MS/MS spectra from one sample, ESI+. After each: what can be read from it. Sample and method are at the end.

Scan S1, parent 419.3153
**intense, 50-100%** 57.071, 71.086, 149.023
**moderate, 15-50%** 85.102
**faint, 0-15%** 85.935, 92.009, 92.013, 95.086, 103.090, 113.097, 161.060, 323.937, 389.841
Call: Low-mass fragments fit 113.097 C7H13O+, 95.086 C7H11+, 85.102 C6H13+, 71.086 C5H11+. Formula: undetermined. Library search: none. Eluted at 2667 s.

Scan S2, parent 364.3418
**intense, 50-100%** 89.060, 151.097 [C6H15O4+], 347.315
**moderate, 15-50%** 57.071 [C4H9+], 71.086 [C5H11+], 85.102 [C6H13+], 133.086
**faint, 0-15%** 107.071 [C4H11O3+]
Call: [M+NH4]+ of C20H42O4; a weak lead is 2-[2-(2-tetradecoxyethoxy)ethoxy]ethanol, CCCCCCCCCCCCCCOCCOCCOCCO or something close to it. Likely class: Organooxygen compounds. Estimated probability 0.59. Eluted at 2664 s.
Chance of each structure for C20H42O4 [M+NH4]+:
2-[2-(2-tetradecoxyethoxy)ethoxy]ethanol, CCCCCCCCCCCCCCOCCOCCOCCO, p=0.59
none of these, p=0.41

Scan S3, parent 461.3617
**intense, 50-100%** 57.071 [C4H9+], 71.086 [C5H11+], 85.102 [C6H13+], 149.023 [C8H5O3+]
**faint, 0-15%** 53.003 [C3HO+], 99.117 [C7H15+], 141.163 [C10H21+]
Call: [M+H]+ of C29H48O4; a weak lead is CC(C)CCCCCCCCOC(=O)c1ccccc1C(=O)OCCCCCCCC(C)C or something close to it. Likely class: Benzene and substituted derivatives. Estimated probability 0.51. Eluted at 2653 s.
Chance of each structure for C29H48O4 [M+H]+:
CC(C)CCCCCCCCOC(=O)c1ccccc1C(=O)OCCCCCCCC(C)C, p=0.16
1-O-decyl 2-O-undecyl benzene-1,2-dicarboxylate, CCCCCCCCCCCOC(=O)c1ccccc1C(=O)OCCCCCCCCCC, p=0.08
CC(C)CCCCCCCCCCOC(=O)c1ccccc1C(=O)OCCCCCC(C)C, p=0.05
1-O-decyl 2-O-(9-methyldecyl) benzene-1,2-dicarboxylate, CCCCCCCCCCOC(=O)c1ccccc1C(=O)OCCCCCCCCC(C)C, p=0.04
2-O-(8-methylnonyl) 1-O-undecyl benzene-1,2-dicarboxylate, CCCCCCCCCCCOC(=O)c1ccccc1C(=O)OCCCCCCCC(C)C, p=0.03
none of these, p=0.64

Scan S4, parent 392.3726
**intense, 50-100%** 89.060
**moderate, 15-50%** 57.071 [C4H9+], 71.086 [C5H11+], 85.102 [C6H13+], 90.064, 133.086, 149.023, 195.122
**faint, 0-15%** 58.074, 69.071 [C5H9+], 72.090, 73.066 [C4H9O+], 86.105, 107.071 [C4H11O3+], 134.090, 150.027, 151.097 [C6H15O4+], 177.113, 196.126, 265.751
Call: [M+NH4]+ of C22H46O4; a weak lead is 2-[2-(2-hexadecoxyethoxy)ethoxy]ethanol, CCCCCCCCCCCCCCCCOCCOCCOCCO or something close to it. Estimated probability 0.52. Eluted at 2661 s.
Chance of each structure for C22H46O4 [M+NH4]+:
2-[2-(2-hexadecoxyethoxy)ethoxy]ethanol, CCCCCCCCCCCCCCCCOCCOCCOCCO, p=0.40
none of these, p=0.60

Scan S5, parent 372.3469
**intense, 50-100%** 88.076 [C4H10NO+], 106.087 [C4H12NO2+]
**moderate, 15-50%** 372.347 [C22H46NO3+ (precursor)]
**faint, 0-15%** 57.071 [C4H9+], 70.066 [C4H8N+], 311.294, 354.337
Call: [M+H]+ of C22H45NO3; probably N,N-bis(2-hydroxyethyl)octadecanamide, CCCCCCCCCCCCCCCCCC(=O)N(CCO)CCO or a near isomer. Likely class: Fatty Acyls. Estimated probability 0.76. Eluted at 2667 s.
Chance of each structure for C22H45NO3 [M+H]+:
N,N-bis(2-hydroxyethyl)octadecanamide, CCCCCCCCCCCCCCCCCC(=O)N(CCO)CCO, p=0.76
none of these, p=0.24

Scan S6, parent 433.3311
**intense, 50-100%** 57.071 [C4H9+], 71.086 [C5H11+], 85.102 [C6H13+], 149.023 [C8H5O3+]
**faint, 0-15%** 53.003 [C3HO+], 127.112 [C8H15O+]
Call: C27H45O4+; most likely C27H44O4 as [M+H]+. No structure assigned. Likely class: Benzene and substituted derivatives. Estimated probability 0.92. Eluted at 2681 s.
Chance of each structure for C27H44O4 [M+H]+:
CC(C)CCCCCCCOC(=O)c1ccccc1C(=O)OCCCCCCC(C)C, p=0.14
2-O-decyl 1-O-nonyl benzene-1,2-dicarboxylate, CCCCCCCCCCOC(=O)c1ccccc1C(=O)OCCCCCCCCC, p=0.09
none of these, p=0.77

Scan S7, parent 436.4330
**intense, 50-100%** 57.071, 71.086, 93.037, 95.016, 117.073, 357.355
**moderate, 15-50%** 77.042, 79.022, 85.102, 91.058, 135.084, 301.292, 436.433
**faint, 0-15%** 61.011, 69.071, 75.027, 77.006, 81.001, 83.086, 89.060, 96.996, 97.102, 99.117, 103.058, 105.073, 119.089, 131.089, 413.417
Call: Low-mass fragments fit 99.117 C7H15+, 97.102 C7H13+, 89.060 C4H9O2+, 85.102 C6H13+, 83.086 C6H11+, 71.086 C5H11+. Formula: undetermined. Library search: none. Eluted at 2658 s.

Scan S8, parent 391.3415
**intense, 50-100%** 89.060, 149.023
**moderate, 15-50%** 57.071 [C4H9+], 71.086 [C5H11+], 85.102 [C6H13+], 133.086, 148.991, 195.122, 391.342 [C22H47O5+ (precursor)]
**faint, 0-15%** 107.071 [C4H11O3+], 167.001, 167.035
Call: C22H47O5+; most likely C22H46O5 as [M+H]+. No structure assigned. Estimated probability 0.71. Eluted at 2669 s.
Chance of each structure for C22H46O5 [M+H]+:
2-[2-[2-(2-tetradecoxyethoxy)ethoxy]ethoxy]ethanol, CCCCCCCCCCCCCCOCCOCCOCCOCCO, p=0.59
none of these, p=0.41

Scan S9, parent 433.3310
**intense, 50-100%** 57.071 [C4H9+], 71.086 [C5H11+], 85.102 [C6H13+], 149.023 [C8H5O3+]
Call: C27H45O4+; most likely C27H44O4 as [M+H]+. No structure assigned. Estimated probability 0.92. Eluted at 2659 s.
Chance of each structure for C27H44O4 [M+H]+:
CC(C)CCCCCCCOC(=O)c1ccccc1C(=O)OCCCCCCC(C)C, p=0.14
2-O-decyl 1-O-nonyl benzene-1,2-dicarboxylate, CCCCCCCCCCOC(=O)c1ccccc1C(=O)OCCCCCCCCC, p=0.09
none of these, p=0.77

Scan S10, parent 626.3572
**intense, 50-100%** 102.985 [C3H3O2S+], 226.950
**moderate, 15-50%** 57.071 [C4H9+], 71.086 [C5H11+], 122.957 [C2H3O2S2+], 272.955
**faint, 0-15%** 70.947, 78.968 [CH3S2+], 93.001 [C2H5O2S+], 104.947 [C2HOS2+], 110.065, 143.094, 170.813, 180.962 [C4H5O4S2+], 339.074, 385.079, 451.205, 497.206
Call: Ion formula probably C30H60NO6S3+. Estimated probability 0.54. Eluted at 2677 s.
Chance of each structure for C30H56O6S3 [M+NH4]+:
CCCCC(CC)COC(=O)CSSC(SCC(=O)OCC(CC)CCCC)C(=O)OCC(CC)CCCC (in silico), p=0.13
none of these, p=0.87

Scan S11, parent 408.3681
**intense, 50-100%** 89.060, 391.342
**moderate, 15-50%** 57.071 [C4H9+], 71.086 [C5H11+], 85.102 [C6H13+], 133.086, 195.123 [C8H19O5+]
**faint, 0-15%** 107.071 [C4H11O3+], 151.096 [C6H15O4+], 177.112
Call: [M+NH4]+ of C22H46O5; a weak lead is 2-[2-[2-(2-tetradecoxyethoxy)ethoxy]ethoxy]ethanol, CCCCCCCCCCCCCCOCCOCCOCCOCCO or something close to it. Likely class: Organooxygen compounds. Estimated probability 0.69. Eluted at 2656 s.
Chance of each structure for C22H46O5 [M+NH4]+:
2-[2-[2-(2-tetradecoxyethoxy)ethoxy]ethoxy]ethanol, CCCCCCCCCCCCCCOCCOCCOCCOCCO, p=0.69
none of these, p=0.31

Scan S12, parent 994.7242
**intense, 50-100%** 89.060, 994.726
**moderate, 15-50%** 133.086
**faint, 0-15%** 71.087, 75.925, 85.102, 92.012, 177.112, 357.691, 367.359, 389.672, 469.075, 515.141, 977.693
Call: Low-mass fragments fit 133.086 C6H13O3+, 89.060 C4H9O2+, 85.102 C6H13+. Often a marker: 133.086 (polyethylene glycol unit), 89.060 (polyethylene glycol unit); isomers are possible. Formula: undetermined. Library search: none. Eluted at 2675 s.

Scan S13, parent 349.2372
**intense, 50-100%** 57.071 [C4H9+], 89.060, 149.023 [C8H5O3+]
**moderate, 15-50%** 71.087 [C5H11+], 85.102 [C6H13+], 90.064
**faint, 0-15%** 58.074, 72.090, 91.065, 107.071 [C4H11O3+], 134.089, 142.168, 151.097 [C6H15O4+], 152.100, 153.102
Call: [M+H]+ of C21H32O4; a weak lead is 2-tridecoxycarbonylbenzoic acid, CCCCCCCCCCCCCOC(=O)c1ccccc1C(=O)O or something close to it. Likely class: Benzene and substituted derivatives. Estimated probability 0.51. Eluted at 2658 s.
Chance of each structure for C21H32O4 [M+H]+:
2-tridecoxycarbonylbenzoic acid, CCCCCCCCCCCCCOC(=O)c1ccccc1C(=O)O, p=0.11
1-O-butyl 2-O-nonyl benzene-1,2-dicarboxylate, CCCCCCCCCOC(=O)c1ccccc1C(=O)OCCCC, p=0.03
none of these, p=0.86

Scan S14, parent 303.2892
**intense, 50-100%** 57.071 [C4H9+], 71.086 [C5H11+], 89.060, 107.071 [C4H11O3+]
**moderate, 15-50%** 85.102 [C6H13+]
Call: [M+H]+ of C18H38O3; a weak lead is 2-(2-tetradecoxyethoxy)ethanol, CCCCCCCCCCCCCCOCCOCCO or something close to it. Likely class: Organooxygen compounds. Estimated probability 0.57. Eluted at 2669 s.
Chance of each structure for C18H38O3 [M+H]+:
2-(2-tetradecoxyethoxy)ethanol, CCCCCCCCCCCCCCOCCOCCO, p=0.57
none of these, p=0.43

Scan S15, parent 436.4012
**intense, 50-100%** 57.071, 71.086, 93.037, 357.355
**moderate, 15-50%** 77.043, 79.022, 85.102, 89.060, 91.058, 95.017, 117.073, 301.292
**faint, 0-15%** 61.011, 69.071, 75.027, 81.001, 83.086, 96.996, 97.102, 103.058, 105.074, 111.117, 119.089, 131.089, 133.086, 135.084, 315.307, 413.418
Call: Low-mass fragments fit 111.117 C8H15+, 97.102 C7H13+, 89.060 C4H9O2+, 85.102 C6H13+, 83.086 C6H11+. Often a marker: 89.060 (polyethylene glycol unit); isomers are possible. Formula: undetermined. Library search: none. Eluted at 2652 s.

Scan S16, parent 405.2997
**intense, 50-100%** 57.071 [C4H9+], 149.024 [C8H5O3+]
**moderate, 15-50%** 71.086 [C5H11+], 85.102 [C6H13+]
**faint, 0-15%** 78.066, 120.081
Call: C25H41O4+; most likely C25H40O4 as [M+H]+. No structure assigned. Likely class: Benzene and substituted derivatives. Estimated probability 0.98. Eluted at 2651 s.
Chance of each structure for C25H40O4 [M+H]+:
1-O-heptyl 2-O-(8-methylnonyl) benzene-1,2-dicarboxylate, CCCCCCCOC(=O)c1ccccc1C(=O)OCCCCCCCC(C)C, p=0.20
CC(C)CCCCCCCOC(=O)c1ccccc1C(=O)OCCCCC(C)C (in silico), p=0.10
CC(C)CCCCCCOC(=O)c1ccccc1C(=O)OCCCCCC(C)C, p=0.05
CCCCCCCCCCOC(=O)c1ccccc1C(=O)OC(C(C)C)C(C)C, p=0.04
none of these, p=0.61

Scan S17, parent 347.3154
**intense, 50-100%** 89.060
**moderate, 15-50%** 57.071 [C4H9+], 71.086 [C5H11+], 85.102 [C6H13+], 151.097 [C6H15O4+]
**faint, 0-15%** 107.071 [C4H11O3+], 133.086, 170.807, 347.316 [C20H43O4+ (precursor)]
Call: [M+H]+ of C20H42O4; a weak lead is 2-[2-(2-tetradecoxyethoxy)ethoxy]ethanol, CCCCCCCCCCCCCCOCCOCCOCCO or something close to it. Likely class: Organooxygen compounds. Estimated probability 0.59. Eluted at 2674 s.
Chance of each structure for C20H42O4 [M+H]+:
2-[2-(2-tetradecoxyethoxy)ethoxy]ethanol, CCCCCCCCCCCCCCOCCOCCOCCO, p=0.59
none of these, p=0.41

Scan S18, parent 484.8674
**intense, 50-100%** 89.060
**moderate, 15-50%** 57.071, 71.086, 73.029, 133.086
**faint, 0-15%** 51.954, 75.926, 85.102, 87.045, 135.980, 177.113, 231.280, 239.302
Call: Low-mass fragments fit 133.086 C6H13O3+, 89.060 C4H9O2+, 87.045 C4H7O2+, 85.102 C6H13+. Often a marker: 133.086 (polyethylene glycol unit), 89.060 (polyethylene glycol unit); isomers are possible. Formula: undetermined. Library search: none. Eluted at 2681 s.

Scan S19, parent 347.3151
**intense, 50-100%** 89.060
**moderate, 15-50%** 57.071 [C4H9+], 71.086 [C5H11+], 85.102 [C6H13+], 133.086, 151.097 [C6H15O4+]
**faint, 0-15%** 107.070 [C4H11O3+], 347.316 [C20H43O4+ (precursor)]
Call: [M+H]+ of C20H42O4; a weak lead is 2-[2-(2-tetradecoxyethoxy)ethoxy]ethanol, CCCCCCCCCCCCCCOCCOCCOCCO or something close to it. Likely class: Organooxygen compounds. Estimated probability 0.59. Eluted at 2651 s.
Chance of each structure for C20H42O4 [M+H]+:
2-[2-(2-tetradecoxyethoxy)ethoxy]ethanol, CCCCCCCCCCCCCCOCCOCCOCCO, p=0.59
none of these, p=0.41

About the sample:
MS platform: Q Exactive
Sample: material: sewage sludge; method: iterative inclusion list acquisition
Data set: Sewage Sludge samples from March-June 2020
